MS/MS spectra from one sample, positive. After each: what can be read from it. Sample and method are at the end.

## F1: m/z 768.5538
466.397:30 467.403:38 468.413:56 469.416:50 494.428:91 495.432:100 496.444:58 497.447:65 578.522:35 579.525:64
Tentatively the lipid PA 40:5 (C43H75O8P, [M+NH4]+). Retention 22.6 min.

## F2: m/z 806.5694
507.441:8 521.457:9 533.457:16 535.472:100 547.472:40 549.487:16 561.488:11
Best ion formula, uncertain: C46H81NO8P+. A better scan would help confirm this. Retention 22.6 min.

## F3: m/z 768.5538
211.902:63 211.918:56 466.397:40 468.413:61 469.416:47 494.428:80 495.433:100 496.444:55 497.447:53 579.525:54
Tentatively the lipid PA 40:5 (C43H75O8P, [M+NH4]+). Retention 22.7 min.

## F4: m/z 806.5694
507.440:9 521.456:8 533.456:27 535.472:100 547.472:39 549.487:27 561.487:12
Best ion formula, uncertain: C46H81NO8P+. A better scan would help confirm this. Retention 22.7 min.

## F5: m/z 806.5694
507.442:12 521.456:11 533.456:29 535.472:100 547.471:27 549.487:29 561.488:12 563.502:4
Best ion formula, uncertain: C46H81NO8P+. A better scan would help confirm this. Retention 22.8 min.

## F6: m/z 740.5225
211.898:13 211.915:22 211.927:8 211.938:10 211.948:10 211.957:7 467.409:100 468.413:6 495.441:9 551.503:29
Best ion formula, uncertain: C41H75NO8P+. Retention 22.8 min.

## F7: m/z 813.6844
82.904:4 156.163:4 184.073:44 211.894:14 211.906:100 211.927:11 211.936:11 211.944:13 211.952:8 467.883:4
The ion is C47H94N2O6P+. Much of the strong signal is not assigned to this ion. Retention 22.8 min.

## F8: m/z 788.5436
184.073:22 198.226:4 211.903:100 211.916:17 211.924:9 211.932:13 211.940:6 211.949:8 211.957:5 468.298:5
Best ion formula, uncertain: C42H79NO10P+. This spectrum alone may not be enough to confirm it. Much of the strong signal is not assigned to this ion. Retention 22.8 min.

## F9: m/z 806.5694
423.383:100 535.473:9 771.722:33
Fragment formulas: 535.473 C34H63O4+, 423.383 C27H51O3+. Best ion formula, uncertain: C46H81NO8P+. Class: Glycerophospholipids. Retention 22.9 min.

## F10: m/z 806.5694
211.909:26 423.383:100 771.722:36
Best ion formula, uncertain: C46H81NO8P+. Class: Glycerophospholipids. Retention 22.9 min.

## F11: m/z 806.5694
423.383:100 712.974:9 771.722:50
Best ion formula, uncertain: C46H81NO8P+. Class: Glycerophospholipids. Retention 23.0 min.

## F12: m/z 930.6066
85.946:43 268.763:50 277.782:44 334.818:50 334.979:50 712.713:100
Best ion formula, uncertain: C49H89NO13P+. Retention 23.0 min.

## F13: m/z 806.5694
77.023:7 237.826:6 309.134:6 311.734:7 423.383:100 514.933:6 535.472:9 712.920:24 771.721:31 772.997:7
Best ion formula, uncertain: C46H81NO8P+. Retention 23.0 min.

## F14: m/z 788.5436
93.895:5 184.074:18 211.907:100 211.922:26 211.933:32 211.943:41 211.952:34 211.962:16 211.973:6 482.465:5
Best ion formula, uncertain: C42H79NO10P+. Much of the strong signal is not assigned to this ion. Retention 23.1 min.

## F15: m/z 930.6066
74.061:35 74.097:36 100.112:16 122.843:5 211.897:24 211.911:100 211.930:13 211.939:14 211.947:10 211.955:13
Small ions: 100.112 C6H14N+, 74.097 C4H12N+. Retention 23.1 min.

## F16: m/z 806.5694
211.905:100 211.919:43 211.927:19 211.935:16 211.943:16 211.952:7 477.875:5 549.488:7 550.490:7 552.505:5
Best ion formula, uncertain: C46H81NO8P+. Much of the strong signal is not assigned to this ion. Retention 23.2 min.

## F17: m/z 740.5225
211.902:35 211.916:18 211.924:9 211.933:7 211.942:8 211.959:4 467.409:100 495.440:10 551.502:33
Best ion formula, uncertain: C41H75NO8P+. Retention 23.3 min.

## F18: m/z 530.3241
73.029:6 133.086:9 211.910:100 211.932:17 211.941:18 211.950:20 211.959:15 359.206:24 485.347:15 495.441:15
Small ions: 133.086 C6H13O3+. Retention 23.3 min.

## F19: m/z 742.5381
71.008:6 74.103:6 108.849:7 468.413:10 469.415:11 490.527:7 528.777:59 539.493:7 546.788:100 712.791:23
Best ion formula, uncertain: C41H77NO8P+. A better scan would help confirm this. Much of the strong signal is not assigned to this ion. Retention 23.3 min.

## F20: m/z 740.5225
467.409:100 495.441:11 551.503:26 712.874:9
Best ion formula, uncertain: C41H75NO8P+. A better scan would help confirm this. Retention 23.3 min.

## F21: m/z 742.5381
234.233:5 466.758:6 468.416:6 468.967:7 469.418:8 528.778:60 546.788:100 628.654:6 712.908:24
Best ion formula, uncertain: C41H77NO8P+. A better scan would help confirm this. Much of the strong signal is not assigned to this ion. Retention 23.4 min.

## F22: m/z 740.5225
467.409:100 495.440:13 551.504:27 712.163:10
Best ion formula, uncertain: C41H75NO8P+. A better scan would help confirm this. Retention 23.4 min.

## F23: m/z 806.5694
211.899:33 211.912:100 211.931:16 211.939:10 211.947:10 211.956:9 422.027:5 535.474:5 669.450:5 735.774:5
Best ion formula, uncertain: C46H81NO8P+. Much of the strong signal is not assigned to this ion. Retention 23.4 min.

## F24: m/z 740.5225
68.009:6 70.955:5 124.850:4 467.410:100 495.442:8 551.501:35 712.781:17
Best ion formula, uncertain: C41H75NO8P+. A better scan would help confirm this. Retention 23.4 min.

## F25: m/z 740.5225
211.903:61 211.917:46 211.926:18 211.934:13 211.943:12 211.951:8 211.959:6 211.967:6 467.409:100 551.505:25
Fragments: 551.505 C35H67O4+, 467.409 C29H55O4+. Best ion formula, uncertain: C41H75NO8P+. Much of the strong signal is not assigned to this ion. Retention 23.5 min.

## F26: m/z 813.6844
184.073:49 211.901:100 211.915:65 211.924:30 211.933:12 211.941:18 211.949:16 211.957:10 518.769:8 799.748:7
The ion is C47H94N2O6P+. Much of the strong signal is not assigned to this ion. Retention 23.5 min.

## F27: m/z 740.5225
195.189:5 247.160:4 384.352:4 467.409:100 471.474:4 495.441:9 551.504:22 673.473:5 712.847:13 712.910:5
Best ion formula, uncertain: C41H75NO8P+. A better scan would help confirm this. Retention 23.5 min.

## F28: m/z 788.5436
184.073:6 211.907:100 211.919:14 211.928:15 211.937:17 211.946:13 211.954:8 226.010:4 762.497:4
Best ion formula, uncertain: C42H79NO10P+. Much of the strong signal is not assigned to this ion. Retention 23.5 min.

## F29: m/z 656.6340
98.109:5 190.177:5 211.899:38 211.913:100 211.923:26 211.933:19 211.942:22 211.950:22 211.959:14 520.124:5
Reads as inorganic or metal-containing ion. Retention 23.5 min.

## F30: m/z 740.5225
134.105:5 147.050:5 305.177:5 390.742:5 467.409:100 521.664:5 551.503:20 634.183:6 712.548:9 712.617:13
Best ion formula, uncertain: C41H75NO8P+. A better scan would help confirm this. Retention 23.6 min.

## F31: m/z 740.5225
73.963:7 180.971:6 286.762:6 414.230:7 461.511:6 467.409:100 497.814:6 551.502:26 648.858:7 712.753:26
Best ion formula, uncertain: C41H75NO8P+. Retention 23.6 min.

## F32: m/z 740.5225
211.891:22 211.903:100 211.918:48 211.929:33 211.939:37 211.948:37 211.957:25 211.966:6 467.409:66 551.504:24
Best ion formula, uncertain: C41H75NO8P+. A better scan would help confirm this. Much of the strong signal is not assigned to this ion. Retention 23.7 min.

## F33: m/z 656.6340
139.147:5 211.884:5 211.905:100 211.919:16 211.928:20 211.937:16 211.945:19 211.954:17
Reads as inorganic or metal-containing ion. Retention 23.8 min.

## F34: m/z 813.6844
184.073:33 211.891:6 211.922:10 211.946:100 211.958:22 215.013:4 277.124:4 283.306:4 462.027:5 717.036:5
The ion is C47H94N2O6P+. A better scan would help confirm this. Much of the strong signal is not assigned to this ion. Retention 23.9 min.

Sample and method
Species: Saccharomyces cerevisiae
Mass spectrometer: Q Exactive
Study design: Targeted lipidomics validation of LipidCreator transition lists in a yeast lipid matrix. Target lipids were spiked into Saccharomyces cerevisiae extract alongside decoy lipids to assess true and false identifications. No experimental group comparison is designed.
Sample metadata: material: yeast lipid extract spiked with target lipid standards; method: LC-MS PRM, Q Exactive HF, C18 reverse phase
Project: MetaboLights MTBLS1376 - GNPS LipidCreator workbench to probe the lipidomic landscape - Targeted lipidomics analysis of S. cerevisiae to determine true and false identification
